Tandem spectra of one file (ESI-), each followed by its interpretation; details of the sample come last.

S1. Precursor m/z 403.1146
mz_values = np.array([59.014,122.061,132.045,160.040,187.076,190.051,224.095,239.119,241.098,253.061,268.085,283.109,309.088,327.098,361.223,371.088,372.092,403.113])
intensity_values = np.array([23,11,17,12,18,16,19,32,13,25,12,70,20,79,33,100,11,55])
ion = ["C2H3O2-","C7H8NO-","C8H6NO-","C9H6NO2-","C12H11O2-","C10H8NO3-","C14H12N2O-•","C15H15N2O- (C4H4O7 lost)","C14H13N2O2- (C5H6O6 lost)","C14H9N2O3- (C5H10O5 lost)","C15H12N2O3-•","C16H15N2O3- (C3H4O5 lost)","C17H13N2O4- (C2H6O4 lost)","C17H15N2O5- (C2H4O3 lost)","","C18H15N2O7- (CH4O lost)","","precursor"]
Likely formula C19H20N2O8 ([M-H]-, ion C19H19N2O8-). (p = 0.90). Energy setting: 27.5.

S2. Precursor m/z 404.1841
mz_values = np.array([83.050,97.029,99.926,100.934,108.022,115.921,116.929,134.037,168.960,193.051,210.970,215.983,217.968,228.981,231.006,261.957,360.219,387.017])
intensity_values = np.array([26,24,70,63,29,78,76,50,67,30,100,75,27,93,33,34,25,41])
Small ions: 97.029 C5H5O2-, 83.050 C5H7O-. Energy setting: 27.5.

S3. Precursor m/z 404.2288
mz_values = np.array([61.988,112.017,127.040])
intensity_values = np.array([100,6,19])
Small ions: 127.040 C6H7O3-. Formula candidates: C19H34NO8- (89% of fragment height). Energy setting: 27.5.

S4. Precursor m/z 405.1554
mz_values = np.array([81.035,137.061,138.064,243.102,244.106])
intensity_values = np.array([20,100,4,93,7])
ion = ["C5H5O-","C8H9O2-","","C15H15O3- (C6H10O5 lost)",""]
Likely formula C21H26O8 ([M-H]-, ion C21H25O8-). (p = 0.90). Energy setting: 27.5.
Ranked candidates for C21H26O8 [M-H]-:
OCC1OC(Oc2cccc(O)c2CCCc2ccc(O)cc2)C(O)C(O)C1O, p=0.11
something else, p=0.89

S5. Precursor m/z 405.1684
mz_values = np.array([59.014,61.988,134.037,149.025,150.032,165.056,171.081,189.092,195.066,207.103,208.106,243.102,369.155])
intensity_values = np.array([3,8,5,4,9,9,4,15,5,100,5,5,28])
Formula candidates: C18H30O8P- (85% of fragment height). If right, neutral C18H31O8P, [M-H]-. Assuming C18H30O8P-: main product ions: 243.102 C15H15O3-, 207.103 C12H15O3-, 195.066 C10H11O4-, 189.092 C12H13O2-, 165.056 C9H9O3-, 149.025 C8H5O3-. Energy setting: 27.5.

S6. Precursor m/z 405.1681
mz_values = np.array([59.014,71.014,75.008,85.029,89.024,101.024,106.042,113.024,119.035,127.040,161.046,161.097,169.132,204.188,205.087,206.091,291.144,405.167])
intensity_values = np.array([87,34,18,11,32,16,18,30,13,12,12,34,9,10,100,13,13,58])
Small ions: 161.046 C6H9O5-, 127.040 C6H7O3-, 119.035 C4H7O4-, 113.024 C5H5O3-, 101.024 C4H5O3-, 89.024 C3H5O3-, 85.029 C4H5O2-, 75.008 C2H3O3-, 71.014 C3H3O2-, 59.014 C2H3O2-. Often a marker: 113.024 (hexuronic acid or hexose fragment), 89.024 (lactate); isomers are possible. Formula candidates: C20H25N2O7- (86% of fragment height). Energy setting: 27.5.

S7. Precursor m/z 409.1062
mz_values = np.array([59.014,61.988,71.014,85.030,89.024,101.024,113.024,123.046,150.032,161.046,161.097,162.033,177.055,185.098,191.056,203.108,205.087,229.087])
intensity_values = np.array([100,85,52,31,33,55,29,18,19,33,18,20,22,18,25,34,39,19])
Small ions: 161.046 C6H9O5-, 123.046 C7H7O2-, 113.024 C5H5O3-, 101.024 C4H5O3-, 89.024 C3H5O3-, 85.030 C4H5O2-, 71.014 C3H3O2-, 59.014 C2H3O2-. Often a marker: 161.046 (hexose fragment), 113.024 (hexuronic acid or hexose fragment), 89.024 (lactate); isomers are possible. Energy setting: 27.5.

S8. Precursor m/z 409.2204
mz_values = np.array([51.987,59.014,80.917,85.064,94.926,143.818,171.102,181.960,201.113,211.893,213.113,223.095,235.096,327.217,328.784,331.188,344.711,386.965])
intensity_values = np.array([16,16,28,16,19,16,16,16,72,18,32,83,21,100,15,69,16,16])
Small ions: 171.102 C9H15O3-, 59.014 C2H3O2-. Energy setting: 27.5.

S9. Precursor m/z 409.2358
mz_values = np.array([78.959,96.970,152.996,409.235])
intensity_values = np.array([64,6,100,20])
ion = ["O3P-","H2O4P-","C3H6O5P-","precursor"]
Probably LPA 16:0, C19H39O7P, as [M-H]-. (p = 0.84). Energy setting: 27.5.

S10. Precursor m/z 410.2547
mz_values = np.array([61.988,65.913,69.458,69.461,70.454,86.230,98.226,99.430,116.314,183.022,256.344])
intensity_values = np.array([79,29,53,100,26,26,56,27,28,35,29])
Composition C22H36NO6-; not identified further. Much of the strong signal is not assigned to this ion. Energy setting: 27.5.

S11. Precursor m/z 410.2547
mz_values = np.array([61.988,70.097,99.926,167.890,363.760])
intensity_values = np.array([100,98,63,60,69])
Composition C22H36NO6-; not identified further. Much of the strong signal is not assigned to this ion. Energy setting: 27.5.

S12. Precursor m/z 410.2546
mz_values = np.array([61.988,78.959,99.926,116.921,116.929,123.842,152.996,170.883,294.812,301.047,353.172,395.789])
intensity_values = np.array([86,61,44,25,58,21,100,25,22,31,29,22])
Best ion formula, uncertain: C22H36NO6-. Much of the strong signal is not assigned to this ion. Energy setting: 27.5.

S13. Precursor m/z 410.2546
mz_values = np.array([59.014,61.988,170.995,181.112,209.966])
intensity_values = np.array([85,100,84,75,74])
Composition C22H36NO6-; not identified further. Energy setting: 27.5.

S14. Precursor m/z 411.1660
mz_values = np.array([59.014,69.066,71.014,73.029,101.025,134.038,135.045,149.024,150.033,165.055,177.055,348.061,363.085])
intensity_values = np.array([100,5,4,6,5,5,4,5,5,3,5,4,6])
ion = ["C2H3O2-","","C3H3O2-","C3H5O2-","C4H5O3-","","C8H7O2-","C8H5O3-","","","C10H9O3-","",""]
Likely formula C20H28O9 ([M-H]-, ion C20H27O9-). (p = 0.87). Energy setting: 27.5.

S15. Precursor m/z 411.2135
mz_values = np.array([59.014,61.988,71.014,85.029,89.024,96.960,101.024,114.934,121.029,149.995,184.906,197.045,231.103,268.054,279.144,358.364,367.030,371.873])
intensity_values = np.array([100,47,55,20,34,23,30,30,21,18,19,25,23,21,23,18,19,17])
Formula candidates: C20H31N2O7- (63% of fragment height). Assuming C20H31N2O7-: main product ions: 279.144 C12H23O7-, 231.103 C14H15O3-, 197.045 C9H9O5-, 121.029 C7H5O2-, 101.024 C4H5O3-, 89.024 C3H5O3-, 85.029 C4H5O2-, 71.014 C3H3O2-, 59.014 C2H3O2-. Energy setting: 27.5.

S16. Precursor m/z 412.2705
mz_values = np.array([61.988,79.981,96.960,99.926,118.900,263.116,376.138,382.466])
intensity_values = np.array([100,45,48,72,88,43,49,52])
Best ion formula, uncertain: C22H38NO6-. Much of the strong signal is not assigned to this ion. Energy setting: 27.5.

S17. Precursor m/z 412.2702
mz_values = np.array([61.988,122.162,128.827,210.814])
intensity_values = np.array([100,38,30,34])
Composition C22H38NO6-; not identified further. Much of the strong signal is not assigned to this ion. Energy setting: 27.5.

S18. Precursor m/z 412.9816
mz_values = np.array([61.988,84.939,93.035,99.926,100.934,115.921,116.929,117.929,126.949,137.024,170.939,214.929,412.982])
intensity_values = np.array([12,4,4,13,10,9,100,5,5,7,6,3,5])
Likely inorganic or metal-containing ion. (p = 0.80). Energy setting: 27.5.

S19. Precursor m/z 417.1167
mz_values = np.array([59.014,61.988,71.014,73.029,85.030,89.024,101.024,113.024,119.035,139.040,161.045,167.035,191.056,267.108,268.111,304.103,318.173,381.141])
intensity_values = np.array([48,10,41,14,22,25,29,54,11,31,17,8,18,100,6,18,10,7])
Small ions: 161.045 C6H9O5-, 139.040 C7H7O3-, 119.035 C4H7O4-, 113.024 C5H5O3-, 101.024 C4H5O3-, 89.024 C3H5O3-, 85.030 C4H5O2-, 73.029 C3H5O2-, 71.014 C3H3O2-, 59.014 C2H3O2-. Often a marker: 161.045 (hexose fragment), 113.024 (hexuronic acid or hexose fragment), 89.024 (lactate); isomers are possible. Formula candidates: C16H21N2O11- (91% of fragment height). Energy setting: 27.5.

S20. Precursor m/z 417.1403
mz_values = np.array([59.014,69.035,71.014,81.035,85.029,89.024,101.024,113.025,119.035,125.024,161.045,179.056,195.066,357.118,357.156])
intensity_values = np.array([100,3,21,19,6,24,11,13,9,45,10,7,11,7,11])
ion = ["C2H3O2-","","C3H3O2-","C5H5O-","C4H5O2-","C3H5O3-","C4H5O3-","C5H5O3-","C4H7O4-","C6H5O3-","C6H9O5-","C6H11O6-","C10H11O4-","",""]
[M+CH3COO]- of C16H22O9; a weak lead is sweroside, C=CC1C(OC2OC(CO)C(O)C(O)C2O)OC=C2C(=O)OCCC21 or something close to it. (p = 0.52). Energy setting: 27.5.
Ranked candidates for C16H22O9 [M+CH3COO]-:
sweroside, C=CC1C(OC2OC(CO)C(O)C(O)C2O)OC=C2C(=O)OCCC21, p=0.52
something else, p=0.48

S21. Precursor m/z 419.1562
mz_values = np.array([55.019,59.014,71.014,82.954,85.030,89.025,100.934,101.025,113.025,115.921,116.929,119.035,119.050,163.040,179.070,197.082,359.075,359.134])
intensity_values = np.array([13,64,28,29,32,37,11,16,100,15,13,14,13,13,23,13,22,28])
ion = ["C3H3O-","C2H3O2-","C3H3O2-","","C4H5O2-","C3H5O3-","","C4H5O3-","C5H5O3-","","","C4H7O4-","C8H7O-","C9H7O3-","","C10H13O4-","","C16H23O9- (C2H4O2 lost)"]
Best ion formula, uncertain: C18H27O11-. (p = 0.79). Energy setting: 27.5.

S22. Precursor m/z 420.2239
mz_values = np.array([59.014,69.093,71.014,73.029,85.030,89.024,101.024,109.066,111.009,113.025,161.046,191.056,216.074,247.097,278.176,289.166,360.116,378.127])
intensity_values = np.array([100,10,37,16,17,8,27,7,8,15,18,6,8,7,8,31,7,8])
ion = ["C2H3O2-","","C3H3O2-","C3H5O2-","C4H5O2-","C3H5O3-","C4H5O3-","C7H9O-","C5H3O3-","C5H5O3-","C6H9O5-","C7H11O6-","","","C16H24NO3- (C3H10O6 lost)","C14H25O6- (C5H9NO3 lost)","",""]
Best ion formula, uncertain: C19H34NO9-. (p = 0.87). Energy setting: 27.5.

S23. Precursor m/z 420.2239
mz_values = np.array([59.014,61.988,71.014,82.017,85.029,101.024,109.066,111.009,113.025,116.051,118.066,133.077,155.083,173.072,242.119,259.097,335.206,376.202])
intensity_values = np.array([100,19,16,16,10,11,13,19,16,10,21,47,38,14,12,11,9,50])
Small ions: 155.083 C7H11N2O2-, 133.077 C8H9N2-, 118.066 C8H8N-, 116.051 C8H6N-, 113.025 C5H5O3-, 111.009 C5H3O3-, 109.066 C7H9O-, 101.024 C4H5O3-, 85.029 C4H5O2-, 71.014 C3H3O2-, 59.014 C2H3O2-. Often a marker: 113.025 (hexuronic acid or hexose fragment); isomers are possible. Energy setting: 27.5.

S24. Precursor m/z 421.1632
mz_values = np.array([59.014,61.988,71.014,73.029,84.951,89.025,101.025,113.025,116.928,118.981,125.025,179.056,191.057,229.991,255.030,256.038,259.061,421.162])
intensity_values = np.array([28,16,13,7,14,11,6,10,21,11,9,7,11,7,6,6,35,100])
Small ions: 125.025 C6H5O3-, 113.025 C5H5O3-, 101.025 C4H5O3-, 89.025 C3H5O3-, 73.029 C3H5O2-, 71.014 C3H3O2-, 59.014 C2H3O2-. Often a marker: 113.025 (hexuronic acid or hexose fragment), 89.025 (lactate); isomers are possible. Energy setting: 27.5.

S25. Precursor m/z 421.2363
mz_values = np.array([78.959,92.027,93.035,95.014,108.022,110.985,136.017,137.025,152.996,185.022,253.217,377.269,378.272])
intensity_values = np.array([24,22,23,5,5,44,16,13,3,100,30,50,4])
ion = ["O3P-","C6H4O-•","C6H5O-","C5H3O2-","","CH4O4P-","C7H4O3-•","C7H5O3-","","C4H10O6P-","C16H29O2- (C4H9O5P lost)","",""]
Likely formula C20H39O7P ([M-H]-, ion C20H38O7P-). Likely class: Glycerophospholipids. (p = 0.87). Energy setting: 27.5.
Ranked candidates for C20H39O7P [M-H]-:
CCCCCCC=CCCCCCCCC(=O)OCC(O)COP(=O)(O)OC (in silico), p=0.17
something else, p=0.83

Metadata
Organism listed for the study: Stemona japonica
Instrument: Q Exactive
Dataset: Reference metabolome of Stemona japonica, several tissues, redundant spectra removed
